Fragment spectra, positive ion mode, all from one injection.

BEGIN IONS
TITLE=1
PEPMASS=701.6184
665.5952 999 C44H77N2O2+ (loss of 2 H2O)
384.3249 462 C26H42NO+
401.3524 398 C26H45N2O+
701.6152 337 C44H81N2O4+ precursor
683.6064 235 C44H79N2O3+ (loss of H2O)
355.2994 60 C25H39O+
367.2954 31
666.6016 26
131.0853 22
105.0706 22
381.3804 21
END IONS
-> Tentatively CCCCCCC(O)CCCCCCCCCCC(=O)NCc1cccc(CNC(=O)CCCCCCCCCCC(O)CCCCCC)c1 or a related isomer (C44H80N2O4, [M+H]+). Elutes at 593 s.
Possible structures for C44H80N2O4 [M+H]+ (probability): CCCCCCC(O)CCCCCCCCCCC(=O)NCc1cccc(CNC(=O)CCCCCCCCCCC(O)CCCCCC)c1: 55% | CCCCCCC(O)CCCCCCCCCCC(=O)NCc1ccc(CNC(=O)CCCCCCCCCCC(O)CCCCCC)cc1: 5% | something else: 40%

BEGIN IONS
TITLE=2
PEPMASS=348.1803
133.0652 999 C9H9O+
107.0494 537 C7H7O+
105.0702 414 C8H9+
163.0756 320 C10H11O2+
181.0855 188 C10H13O3+
121.0642 159 C8H9O+
348.1837 139 C19H26NO5+ precursor
145.0673 135
91.0548 97 C7H7+
131.0544 96
147.0814 73 C10H11O+
209.0972 67
135.0790 60 C9H11O+
131.0889 48
151.0739 34
147.0769 34
79.0549 33
313.1346 33
END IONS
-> C19H26NO5+; most likely C19H22O5 as [M+NH4]+. No structure assigned. Elutes at 594 s.
Possible structures for C19H22O5 [M+NH4]+ (probability): OCC(O)COc1ccc(Cc2ccc(OCC3CO3)cc2)cc1: 13% | OCC(O)COc1ccccc1Cc1ccccc1OCC1CO1: 6% | OCC(O)COc1ccccc1Cc1ccc(OCC2CO2)cc1: 5% | something else: 76%

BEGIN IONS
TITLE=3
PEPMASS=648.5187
613.4817 999 C39H65O5+ (loss of H2O + NH3)
337.2776 274
648.5107 119
259.2034 43 C18H27O+
135.1168 36
179.1479 36
81.0698 34
630.4756 34
123.1117 30
121.0999 29
311.2539 24
157.1004 22
153.0917 22
83.0847 20
END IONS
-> Tentative composition C39H70NO6+. Likely class: Glycerolipids. A better scan would help confirm this. Elutes at 594 s.

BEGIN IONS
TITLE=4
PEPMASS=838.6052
803.5615 999 C47H79O10+ (loss of H2O + NH3)
803.5872 539
838.6125 428 C47H84NO11+ precursor
767.5411 158 C47H75O8+ (loss of H9NO3)
785.5473 154
529.3942 111
199.1325 100 C11H19O3+
384.3267 98 C26H42NO+
429.2975 95 C27H41O4+
227.1661 93
615.4403 91
665.5777 89
401.3411 82 C27H45O2+
749.5439 75
665.6178 71
281.2090 69 C17H29O3+
785.5163 64
785.5810 64 C44H81O11+ (loss of C3H3N)
END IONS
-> Tentative composition C47H84NO11+. A better scan would help confirm this. Elutes at 595 s.

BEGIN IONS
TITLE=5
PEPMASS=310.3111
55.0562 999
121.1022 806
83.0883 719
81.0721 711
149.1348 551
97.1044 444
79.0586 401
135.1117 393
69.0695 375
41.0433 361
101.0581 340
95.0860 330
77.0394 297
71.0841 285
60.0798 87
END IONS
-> Small ions: 95.0860 C7H11+, 77.0394 C6H5+, 71.0841 C5H11+, 69.0695 C5H9+, 60.0798 C3H10N+. No confident formula. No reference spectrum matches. Elutes at 595 s.

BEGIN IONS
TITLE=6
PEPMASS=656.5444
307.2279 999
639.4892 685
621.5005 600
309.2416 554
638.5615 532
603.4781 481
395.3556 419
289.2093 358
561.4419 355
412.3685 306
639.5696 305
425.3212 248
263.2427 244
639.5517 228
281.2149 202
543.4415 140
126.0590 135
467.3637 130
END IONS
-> No confident formula. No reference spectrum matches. Elutes at 595 s.

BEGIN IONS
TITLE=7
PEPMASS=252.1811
73.0294 999 C3H5O2+
89.0604 328 C4H9O2+
45.0364 296
151.0977 293 C6H15O4+
101.0977 120
207.1598 115 C10H23O4+ (loss of CH3NO)
133.0892 99
57.0721 95
150.0624 56
235.1499 53
END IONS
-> Tentatively 2-[2-(2-butoxyethoxy)ethoxy]ethyl formate, CCCCOCCOCCOCCOC=O (C11H22O5, [M+NH4]+). Elutes at 596 s.
Possible structures for C11H22O5 [M+NH4]+ (probability): 2-[2-(2-butoxyethoxy)ethoxy]ethyl formate, CCCCOCCOCCOCCOC=O: 60% | something else: 40%

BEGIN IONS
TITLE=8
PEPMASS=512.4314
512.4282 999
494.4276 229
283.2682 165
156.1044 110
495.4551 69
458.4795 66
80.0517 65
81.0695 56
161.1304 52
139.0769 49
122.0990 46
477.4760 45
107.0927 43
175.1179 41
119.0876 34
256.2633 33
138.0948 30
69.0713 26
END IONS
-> Tentative composition C30H58NO5+. Elutes at 596 s.

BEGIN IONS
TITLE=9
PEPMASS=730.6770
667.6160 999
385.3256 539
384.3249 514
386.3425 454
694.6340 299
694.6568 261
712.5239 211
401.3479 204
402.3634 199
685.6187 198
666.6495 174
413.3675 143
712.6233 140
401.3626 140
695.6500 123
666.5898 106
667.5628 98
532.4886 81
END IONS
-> Neutral losses: 2 H2O to 694.6568, C2H7N to 685.6187. No confident formula. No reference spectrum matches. Elutes at 596 s.

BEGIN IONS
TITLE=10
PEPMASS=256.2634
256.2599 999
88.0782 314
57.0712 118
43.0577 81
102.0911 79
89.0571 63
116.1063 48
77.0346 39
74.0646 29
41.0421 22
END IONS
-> The ion is C16H34NO+. A better scan would help confirm this. Elutes at 597 s.

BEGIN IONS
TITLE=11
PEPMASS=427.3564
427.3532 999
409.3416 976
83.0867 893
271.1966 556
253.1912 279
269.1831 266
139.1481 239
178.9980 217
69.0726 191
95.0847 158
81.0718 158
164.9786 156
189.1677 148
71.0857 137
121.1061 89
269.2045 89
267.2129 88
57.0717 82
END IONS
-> Tentative composition C29H47O2+. A better scan would help confirm this. Elutes at 598 s.

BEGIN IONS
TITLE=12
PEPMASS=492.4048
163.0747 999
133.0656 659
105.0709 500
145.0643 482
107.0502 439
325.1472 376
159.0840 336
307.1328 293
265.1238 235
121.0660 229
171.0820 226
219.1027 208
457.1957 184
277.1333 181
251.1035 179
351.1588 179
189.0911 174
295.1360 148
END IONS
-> Tentative formulas, best first: C30H54NO4+ 0.61. The first would be C30H53NO4 as [M+H]+. Assuming C30H54NO4+: fragments: 219.1027 C13H15O3+, 189.0911 C12H13O2+, 171.0820 C12H11O+, 163.0747 C10H11O2+, 145.0643 C10H9O+, 133.0656 C9H9O+, 121.0660 C8H9O+, 107.0502 C7H7O+, 105.0709 C8H9+. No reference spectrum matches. Elutes at 598 s.

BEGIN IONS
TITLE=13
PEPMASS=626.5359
573.4852 999 C37H65O4+ (loss of 2 H2O + NH3)
591.4859 559
591.5172 332
311.2589 248 C19H35O3+
590.5547 236
337.2753 178 C21H37O3+
305.2371 138
339.2931 126
591.4254 123
590.5114 105 C37H68NO4+ (loss of 2 H2O)
309.2427 95 C19H33O3+
608.5583 89
95.0849 88 C7H11+
609.3251 71
105.0671 44
123.1196 44
231.2212 44
334.2422 40
END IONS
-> Tentative composition C37H72NO6+. Elutes at 599 s.

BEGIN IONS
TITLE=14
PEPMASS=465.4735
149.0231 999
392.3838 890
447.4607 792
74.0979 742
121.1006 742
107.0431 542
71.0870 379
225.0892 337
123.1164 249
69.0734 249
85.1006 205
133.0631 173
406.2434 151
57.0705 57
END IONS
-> Neutral losses: H2O to 447.4607. Small ions: 85.1006 C6H13+, 74.0979 C4H12N+, 71.0870 C5H11+, 57.0705 C4H9+. No confident formula. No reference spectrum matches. Elutes at 600 s.

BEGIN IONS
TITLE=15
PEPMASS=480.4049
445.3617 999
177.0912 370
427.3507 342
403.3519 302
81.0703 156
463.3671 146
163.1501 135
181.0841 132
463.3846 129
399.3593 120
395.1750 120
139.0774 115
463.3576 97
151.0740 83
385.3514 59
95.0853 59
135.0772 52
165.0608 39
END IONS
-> Tentative composition C29H54NO4+. Elutes at 600 s.

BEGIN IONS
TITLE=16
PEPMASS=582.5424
282.2785 999 C18H36NO+
564.4539 444
582.5366 258
564.4997 233
547.4727 208
283.2637 180 C18H35O2+
564.4829 169
111.0818 169 C7H11O+
546.4685 167
95.0872 130
247.2411 112 C18H31+
136.1098 94
147.1234 86
93.0715 86
187.1537 73
97.0637 70 C6H9O+
83.0846 65 C6H11+
81.0692 64 C6H9+
END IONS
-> Tentatively the lipid Cer 36:1;O3 (C36H71NO4, [M+H]+). Elutes at 600 s.

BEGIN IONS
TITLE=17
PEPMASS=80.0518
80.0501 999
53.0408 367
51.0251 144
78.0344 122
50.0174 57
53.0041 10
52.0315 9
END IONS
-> The ion is C5H6N+. Elutes at 601 s.

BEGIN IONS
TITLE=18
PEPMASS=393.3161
268.1808 999
393.3117 969 C28H41O+ precursor
253.1575 306 C18H21O+
69.0711 178 C5H9+
267.1731 100 C19H23O+
209.1326 82 C16H17+
224.1544 79
197.1317 65 C15H17+
183.1162 61 C14H15+
269.1912 59 C19H25O+
83.0859 54 C6H11+
109.1013 50 C8H13+
199.1109 49 C14H15O+
235.1471 49 C18H19+
241.1549 47
211.1480 46 C16H19+
171.1156 45 C13H15+
173.0954 38
END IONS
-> Tentatively Ergosta-4,6,8(14),22-tetraen-3-one, CC(C)C(C)C=CC(C)C1CCC2=C3C=CC4=CC(=O)CCC4(C)C3CCC21C (C28H40O, [M+H]+). Elutes at 601 s.
Possible structures for C28H40O [M+H]+ (probability): Ergosta-4,6,8(14),22-tetraen-3-one, CC(C)C(C)C=CC(C)C1CCC2=C3C=CC4=CC(=O)CCC4(C)C3CCC21C: 66% | something else: 34%

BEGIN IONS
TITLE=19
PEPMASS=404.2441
107.0486 999 C7H7O+
163.0748 911 C10H11O2+
133.0644 849 C9H9O+
147.0793 767 C10H11O+
253.1599 641 C18H21O+
105.0695 566 C8H9+
268.1927 511 C15H26NO3+
119.0885 352
224.1586 346
91.0556 340 C7H7+
263.1647 337 C16H23O3+
183.1164 250 C14H15+
121.0660 216 C8H9O+
135.0833 201
237.1486 196 C14H21O3+
181.0988 187
209.1298 184
181.0800 171
END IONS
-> C23H34NO5+; most likely C23H33NO5 as [M+H]+. No structure assigned. Elutes at 601 s.

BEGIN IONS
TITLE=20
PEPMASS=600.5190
313.2743 999 C19H37O3+
547.4689 611 C35H63O4+ (loss of 2 H2O + NH3)
565.4745 317
309.2399 257 C19H33O3+
582.5351 124
600.5248 94 C35H70NO6+ precursor
235.2086 89
109.1019 81 C8H13+
309.2557 41 C23H33+
582.3856 40
95.0878 36
239.2393 34
81.0726 33
151.1485 33
582.4333 32
327.2437 31
217.1904 29
299.2567 29
END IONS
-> Tentative composition C35H70NO6+. Elutes at 601 s.

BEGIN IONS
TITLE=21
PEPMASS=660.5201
625.4741 999
181.1239 453 C11H17O2+
301.1810 385 C19H25O3+
607.4821 286
642.5006 237
319.1921 191 C19H27O4+
565.4526 179
445.3625 141
273.1853 140 C18H25O2+
301.2017 116 C16H29O5+
144.0638 112
427.3664 101
80.0499 95 C5H6N+
642.5535 90
329.1772 89
603.4459 88
105.0704 82 C8H9+
411.3374 81
END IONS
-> Tentative composition C40H70NO6+. A better scan would help confirm this. Elutes at 602 s.

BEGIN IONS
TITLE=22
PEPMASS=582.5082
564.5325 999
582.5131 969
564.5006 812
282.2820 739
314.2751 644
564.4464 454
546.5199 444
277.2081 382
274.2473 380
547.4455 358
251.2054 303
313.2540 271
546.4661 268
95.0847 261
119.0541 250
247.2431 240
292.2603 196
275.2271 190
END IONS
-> Tentative composition C35H68NO5+. Much of the strong signal is not assigned to this ion. Elutes at 602 s.

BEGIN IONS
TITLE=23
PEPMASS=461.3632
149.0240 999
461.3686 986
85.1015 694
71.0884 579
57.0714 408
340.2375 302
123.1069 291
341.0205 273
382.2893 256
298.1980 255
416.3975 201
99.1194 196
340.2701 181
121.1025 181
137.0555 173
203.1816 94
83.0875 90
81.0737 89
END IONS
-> Small ions: 121.1025 C9H13+, 85.1015 C6H13+, 57.0714 C4H9+. No confident formula. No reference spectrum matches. Elutes at 603 s.

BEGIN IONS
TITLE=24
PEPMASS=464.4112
429.3711 999 C29H49O2+ (loss of H2O + NH3)
343.0162 385
149.0229 346
165.0908 324 C10H13O2+
431.0851 226
133.0648 124 C9H9O+
147.0791 122 C10H11O+
181.0851 96 C10H13O3+
73.0486 87
447.1187 84
342.0198 81
163.1112 79 C11H15O+
326.9889 78
107.0498 74 C7H7O+
85.1018 71 C6H13+
341.0189 58
71.0872 54
464.4176 51
END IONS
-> Tentative composition C29H54NO3+. Elutes at 604 s.
Possible structures for C29H50O3 [M+NH4]+ (probability): Cc1c(O)c(C)c2c(c1CO)OC(C)(CCCC(C)CCCC(C)CCCC(C)C)CC2: 15% | Tocopherylquinone, CC1=C(C)C(=O)C(CCC(C)(O)CCCC(C)CCCC(C)CCCC(C)C)=C(C)C1=O: 10% | 23-(4-hydroxyphenyl)tricosanoic acid, O=C(O)CCCCCCCCCCCCCCCCCCCCCCc1ccc(O)cc1: 5% | Cc1c(C)c2c(c(C)c1OO)CCC(C)(CCCC(C)CCCC(C)CCCC(C)C)O2: 3% | something else: 67%

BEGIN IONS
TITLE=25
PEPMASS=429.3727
429.3707 999 C29H49O2+ precursor
165.0900 634 C10H13O2+
163.1133 191
411.3576 190
191.1067 150 C12H15O2+
203.1347 112
159.1125 94
149.0966 89 C10H13O+
177.0909 79 C11H13O2+
175.1102 77 C12H15O+
219.1401 75
81.0714 64
205.1189 62
179.1063 60 C11H15O2+
401.3374 60 C27H45O2+ (loss of C2H4)
121.1003 58 C9H13+
201.1279 53 C14H17O+
95.0856 53 C7H11+
END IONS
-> C29H49O2+; most likely C29H48O2 as [M+H]+. No structure assigned. Elutes at 604 s.
Possible structures for C29H48O2 [M+H]+ (probability): CCC(CCC(C)C1CCC2C3C(=O)C=C4CC(O)CCC4(C)C3CCC12C)C(C)C: 21% | CC(=CCCC1(C)CCc2c(C)c(O)c(C)c(C)c2O1)CCCC(C)CCCC(C)C: 11% | Stigmastane-3,6-dione, CCC(CCC(C)C1CCC2C3CC(=O)C4CC(=O)CCC4(C)C3CCC12C)C(C)C: 11% | something else: 57%

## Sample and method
Source given for the study: unidentified soil organisms
Acquired on: TripleTOF 5600
Method: positive mode, TripleTOF 5600
Material: soil
Data set: Nitrogen deposition soil samples
